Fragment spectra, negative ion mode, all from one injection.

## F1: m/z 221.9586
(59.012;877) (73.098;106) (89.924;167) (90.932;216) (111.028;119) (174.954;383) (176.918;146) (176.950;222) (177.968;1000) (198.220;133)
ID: Reads as inorganic or metal-containing ion. Confidence 0.80. Elutes at 5.4 min. Energy setting: 24.

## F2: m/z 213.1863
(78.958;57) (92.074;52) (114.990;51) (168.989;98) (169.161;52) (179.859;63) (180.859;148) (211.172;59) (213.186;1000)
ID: Tentative composition C13H25O2-. A better scan would help confirm this. Elutes at 5.4 min. Energy setting: 24.

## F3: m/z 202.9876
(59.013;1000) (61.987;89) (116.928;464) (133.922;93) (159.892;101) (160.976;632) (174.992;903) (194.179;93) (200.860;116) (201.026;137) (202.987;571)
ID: Neutral losses: CO to 174.992, C2H2O to 160.976. Elutes at 5.7 min. Energy setting: 24.

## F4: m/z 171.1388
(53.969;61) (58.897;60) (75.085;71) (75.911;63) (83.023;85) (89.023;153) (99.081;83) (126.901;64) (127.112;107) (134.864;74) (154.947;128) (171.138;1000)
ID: Tentative composition C10H19O2-. A better scan would help confirm this. The spectrum may be mixed. Elutes at 5.5 min. Energy setting: 24.

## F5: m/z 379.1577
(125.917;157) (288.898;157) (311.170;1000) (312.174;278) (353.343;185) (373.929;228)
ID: Formula candidates: C20H27O5S- (score 0.14, explains 47%). Elutes at 5.5 min. Energy setting: 24.

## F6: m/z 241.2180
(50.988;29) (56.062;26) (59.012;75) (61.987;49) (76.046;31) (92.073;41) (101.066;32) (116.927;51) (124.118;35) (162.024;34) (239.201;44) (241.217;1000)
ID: The ion is C15H29O2-. A better scan would help confirm this. Elutes at 5.4 min. Energy setting: 24.

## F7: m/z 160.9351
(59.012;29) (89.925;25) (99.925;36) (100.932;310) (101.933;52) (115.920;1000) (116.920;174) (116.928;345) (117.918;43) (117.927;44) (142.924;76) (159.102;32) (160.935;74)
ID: Reads as inorganic or metal-containing ion. Confidence 0.80. The spectrum may be mixed. Elutes at 5.7 min. Energy setting: 24.

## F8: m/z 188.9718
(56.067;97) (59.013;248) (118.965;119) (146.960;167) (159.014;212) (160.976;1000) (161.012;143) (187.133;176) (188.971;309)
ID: Neutral losses: CO to 160.976. Elutes at 5.5 min. Energy setting: 24.

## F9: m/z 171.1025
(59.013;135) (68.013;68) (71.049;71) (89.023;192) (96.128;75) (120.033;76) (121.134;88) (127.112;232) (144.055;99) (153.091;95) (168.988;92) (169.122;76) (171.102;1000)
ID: Tentative composition C9H15O3-. The call may need more than this one scan. Confidence 0.71. The spectrum may be mixed. Elutes at 5.7 min. Energy setting: 24.
Peaks:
m/z 171.102 C9H15O3- precursor
m/z 153.091 C9H13O2- loss of H2O
m/z 127.112 C8H15O- loss of CO2
m/z 89.023 C3H5O3- loss of C6H10
m/z 59.013 C2H3O2-

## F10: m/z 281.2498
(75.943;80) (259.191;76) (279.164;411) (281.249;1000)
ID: Tentative composition C18H33O2-. A better scan would help confirm this. Elutes at 5.4 min. Energy setting: 24.

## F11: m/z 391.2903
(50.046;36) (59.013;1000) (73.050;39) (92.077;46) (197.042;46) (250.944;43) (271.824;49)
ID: Formula candidates: C21H43O4S- (score 0.11, explains 54%). Elutes at 5.5 min. Energy setting: 24.

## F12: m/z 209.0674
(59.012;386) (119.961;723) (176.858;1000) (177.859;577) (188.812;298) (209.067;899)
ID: Reads as inorganic or metal-containing ion. A better scan would help confirm this. Confidence 0.78. Elutes at 5.7 min. Energy setting: 24.

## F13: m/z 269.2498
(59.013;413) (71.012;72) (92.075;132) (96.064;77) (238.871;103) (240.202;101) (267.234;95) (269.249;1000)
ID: The ion is C17H33O2-. The spectrum may be mixed. Elutes at 5.7 min. Energy setting: 24.

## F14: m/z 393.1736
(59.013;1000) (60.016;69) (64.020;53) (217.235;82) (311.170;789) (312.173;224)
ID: No annotation. Elutes at 5.6 min. Energy setting: 24.

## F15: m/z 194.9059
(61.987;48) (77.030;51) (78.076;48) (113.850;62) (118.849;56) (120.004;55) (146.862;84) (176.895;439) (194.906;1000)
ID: Reads as inorganic or metal-containing ion. Confidence 0.80. Elutes at 5.6 min. Energy setting: 24.

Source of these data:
Organism: Homo sapiens
Mass spectrometer: Thermo Q Exactive Orbitrap
Study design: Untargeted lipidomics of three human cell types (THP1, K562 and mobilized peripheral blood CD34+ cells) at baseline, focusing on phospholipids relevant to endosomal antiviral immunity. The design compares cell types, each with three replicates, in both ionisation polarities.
Strain: K562
Material: cultured cells
Genotype: IFITM3 overexpression
This injection: group: K562 Oe-IFITM3; chromatography: Reversed phase; ACQUITY UPLC HSS T3 (150 x 2.1mm,1.8um)
Dataset: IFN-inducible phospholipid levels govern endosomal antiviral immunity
